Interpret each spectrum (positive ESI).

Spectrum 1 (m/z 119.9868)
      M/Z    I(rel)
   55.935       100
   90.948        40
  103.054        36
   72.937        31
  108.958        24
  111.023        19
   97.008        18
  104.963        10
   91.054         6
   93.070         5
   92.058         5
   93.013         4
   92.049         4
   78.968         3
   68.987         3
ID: Reads as inorganic or metal-containing ion. The spectrum may be mixed. RT 5.3 min. CE 40.

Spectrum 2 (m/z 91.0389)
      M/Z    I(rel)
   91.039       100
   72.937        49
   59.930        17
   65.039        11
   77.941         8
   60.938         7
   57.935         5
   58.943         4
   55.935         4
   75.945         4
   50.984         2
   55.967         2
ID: Ion C3H7O3+, likely [M+H]+ of C3H6O3; structure open. RT 5.3 min. CE 40.

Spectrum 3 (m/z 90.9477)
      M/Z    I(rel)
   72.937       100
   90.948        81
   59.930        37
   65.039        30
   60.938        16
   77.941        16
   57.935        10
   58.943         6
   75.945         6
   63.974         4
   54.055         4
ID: Reads as inorganic or metal-containing ion. The spectrum may be mixed. RT 5.3 min. CE 40.

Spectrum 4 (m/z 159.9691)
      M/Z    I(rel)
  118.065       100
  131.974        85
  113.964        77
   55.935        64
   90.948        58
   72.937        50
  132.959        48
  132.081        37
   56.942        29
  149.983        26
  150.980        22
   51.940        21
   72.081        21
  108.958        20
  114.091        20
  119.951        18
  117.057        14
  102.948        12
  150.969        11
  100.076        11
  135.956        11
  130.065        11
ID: Reads as inorganic or metal-containing ion. RT 5.3 min. CE 40.

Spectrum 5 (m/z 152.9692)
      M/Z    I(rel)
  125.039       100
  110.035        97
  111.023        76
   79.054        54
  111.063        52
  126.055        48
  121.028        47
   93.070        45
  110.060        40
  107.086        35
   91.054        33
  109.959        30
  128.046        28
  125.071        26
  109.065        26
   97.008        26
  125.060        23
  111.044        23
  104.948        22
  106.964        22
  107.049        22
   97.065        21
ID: Precursor loses CH2O2 to 106.964. RT 5.4 min. CE 40.

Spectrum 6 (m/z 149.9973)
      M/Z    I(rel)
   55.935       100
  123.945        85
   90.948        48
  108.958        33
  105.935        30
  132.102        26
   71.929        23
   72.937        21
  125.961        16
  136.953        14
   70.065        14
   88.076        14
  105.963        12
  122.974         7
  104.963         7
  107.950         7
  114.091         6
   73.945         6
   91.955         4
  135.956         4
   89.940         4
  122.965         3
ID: Reads as inorganic or metal-containing ion. The spectrum may be mixed. RT 5.4 min. CE 40.

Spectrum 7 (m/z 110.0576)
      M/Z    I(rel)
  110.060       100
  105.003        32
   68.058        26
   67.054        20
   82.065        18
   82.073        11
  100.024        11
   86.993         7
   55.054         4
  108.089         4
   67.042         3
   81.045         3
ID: Not annotated. RT 5.4 min. CE 40.

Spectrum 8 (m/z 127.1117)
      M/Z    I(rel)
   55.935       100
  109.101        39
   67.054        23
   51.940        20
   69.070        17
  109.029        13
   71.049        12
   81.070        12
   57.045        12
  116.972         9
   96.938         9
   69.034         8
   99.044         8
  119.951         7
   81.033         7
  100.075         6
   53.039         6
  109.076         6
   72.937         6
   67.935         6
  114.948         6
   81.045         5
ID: Ion formula C8H15O+; adduct and structure open. RT 5.5 min. CE 40.

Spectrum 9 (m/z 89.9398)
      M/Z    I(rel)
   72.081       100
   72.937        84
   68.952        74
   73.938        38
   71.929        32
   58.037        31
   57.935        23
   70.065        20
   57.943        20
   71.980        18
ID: Reads as inorganic or metal-containing ion. RT 5.5 min. CE 40.

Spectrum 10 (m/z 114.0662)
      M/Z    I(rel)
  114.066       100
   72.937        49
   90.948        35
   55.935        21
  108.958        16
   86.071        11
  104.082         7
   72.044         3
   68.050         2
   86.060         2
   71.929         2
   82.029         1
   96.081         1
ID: Tentative composition C4H8N3O+. The call may need more than this one scan. Much of the strong signal is not assigned to this ion. RT 5.5 min. CE 40.

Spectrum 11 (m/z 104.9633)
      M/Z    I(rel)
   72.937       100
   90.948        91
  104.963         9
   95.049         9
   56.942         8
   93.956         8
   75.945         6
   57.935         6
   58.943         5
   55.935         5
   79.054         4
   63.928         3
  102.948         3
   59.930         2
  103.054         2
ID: Reads as inorganic or metal-containing ion. RT 5.5 min. CE 40.

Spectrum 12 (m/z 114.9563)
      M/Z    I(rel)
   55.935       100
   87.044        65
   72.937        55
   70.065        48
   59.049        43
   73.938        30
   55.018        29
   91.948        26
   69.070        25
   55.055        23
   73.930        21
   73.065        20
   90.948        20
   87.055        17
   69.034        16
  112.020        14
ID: No annotation. The spectrum may be mixed. RT 5.6 min. CE 40.

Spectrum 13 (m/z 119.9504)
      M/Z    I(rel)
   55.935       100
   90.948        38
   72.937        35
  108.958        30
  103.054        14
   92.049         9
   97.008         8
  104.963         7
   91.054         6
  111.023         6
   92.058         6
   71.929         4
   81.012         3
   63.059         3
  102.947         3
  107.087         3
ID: Reads as inorganic or metal-containing ion. The spectrum may be mixed. RT 5.7 min. CE 40.

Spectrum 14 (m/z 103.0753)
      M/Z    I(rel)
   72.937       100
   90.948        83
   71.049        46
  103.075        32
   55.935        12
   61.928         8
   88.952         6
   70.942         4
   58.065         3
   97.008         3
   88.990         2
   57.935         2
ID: Ion C5H11O2+, likely [M+H]+ of C5H10O2; structure open. Much of the strong signal is not assigned to this ion. RT 5.7 min. CE 40.

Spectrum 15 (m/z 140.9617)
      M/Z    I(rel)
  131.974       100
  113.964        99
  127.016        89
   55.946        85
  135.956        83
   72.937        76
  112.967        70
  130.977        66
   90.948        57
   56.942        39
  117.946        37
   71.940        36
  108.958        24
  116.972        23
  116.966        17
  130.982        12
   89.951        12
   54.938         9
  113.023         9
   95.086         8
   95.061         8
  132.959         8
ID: Reads as inorganic or metal-containing ion. RT 5.7 min. CE 40.

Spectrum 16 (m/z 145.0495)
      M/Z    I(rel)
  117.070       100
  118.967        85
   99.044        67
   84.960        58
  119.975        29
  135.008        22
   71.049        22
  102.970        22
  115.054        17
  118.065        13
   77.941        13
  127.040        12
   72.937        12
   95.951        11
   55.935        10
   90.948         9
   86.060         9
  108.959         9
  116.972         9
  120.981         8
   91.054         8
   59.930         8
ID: Tentative composition C6H9O4+. Much of the strong signal is not assigned to this ion. The spectrum may be mixed. RT 5.7 min. CE 40.

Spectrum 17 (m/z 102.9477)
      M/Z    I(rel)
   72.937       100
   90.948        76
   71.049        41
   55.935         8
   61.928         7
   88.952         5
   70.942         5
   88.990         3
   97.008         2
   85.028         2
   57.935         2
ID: Reads as inorganic or metal-containing ion. The spectrum may be mixed. RT 5.7 min. CE 40.

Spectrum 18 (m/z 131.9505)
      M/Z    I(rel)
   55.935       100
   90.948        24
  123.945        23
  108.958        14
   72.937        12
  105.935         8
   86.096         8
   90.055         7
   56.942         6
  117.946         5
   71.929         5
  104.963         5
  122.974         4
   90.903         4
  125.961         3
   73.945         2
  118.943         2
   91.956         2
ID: Reads as inorganic or metal-containing ion. The spectrum may be mixed. RT 5.7 min. CE 40.

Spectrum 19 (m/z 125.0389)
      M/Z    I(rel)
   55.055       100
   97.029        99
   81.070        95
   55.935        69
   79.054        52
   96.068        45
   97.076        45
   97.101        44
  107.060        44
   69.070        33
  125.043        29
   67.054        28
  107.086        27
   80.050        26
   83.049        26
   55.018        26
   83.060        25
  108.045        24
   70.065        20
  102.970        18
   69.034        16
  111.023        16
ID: Unassigned. RT 5.8 min. CE 40.

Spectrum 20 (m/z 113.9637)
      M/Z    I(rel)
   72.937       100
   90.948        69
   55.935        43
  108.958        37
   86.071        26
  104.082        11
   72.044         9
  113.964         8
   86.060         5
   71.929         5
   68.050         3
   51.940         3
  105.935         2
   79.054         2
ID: Reads as inorganic or metal-containing ion. The spectrum may be mixed. RT 6.0 min. CE 40.

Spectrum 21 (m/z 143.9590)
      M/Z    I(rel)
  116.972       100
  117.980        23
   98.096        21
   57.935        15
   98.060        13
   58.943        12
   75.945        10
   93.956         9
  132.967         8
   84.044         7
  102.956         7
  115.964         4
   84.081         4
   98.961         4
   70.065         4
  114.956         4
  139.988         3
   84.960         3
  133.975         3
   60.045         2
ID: Reads as inorganic or metal-containing ion. RT 6.1 min. CE 40.

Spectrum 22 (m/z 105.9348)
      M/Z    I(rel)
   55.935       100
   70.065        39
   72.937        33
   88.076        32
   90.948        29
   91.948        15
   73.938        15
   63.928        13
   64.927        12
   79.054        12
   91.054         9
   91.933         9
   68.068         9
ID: Reads as inorganic or metal-containing ion. RT 6.1 min. CE 40.

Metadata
Organism: Homo sapiens
Acquired on: Thermo Q Exactive HF-X Orbitrap
Material: monocytes (cultured cells)
Method: reversed phase C18, positive mode
Treatment: beta-glucan
Run details: sample source: Cultured cells; chromatography: Reversed phase; ACQUITY UPLC BEH C18 (100 x 2.1mm,1.7um)
Dataset: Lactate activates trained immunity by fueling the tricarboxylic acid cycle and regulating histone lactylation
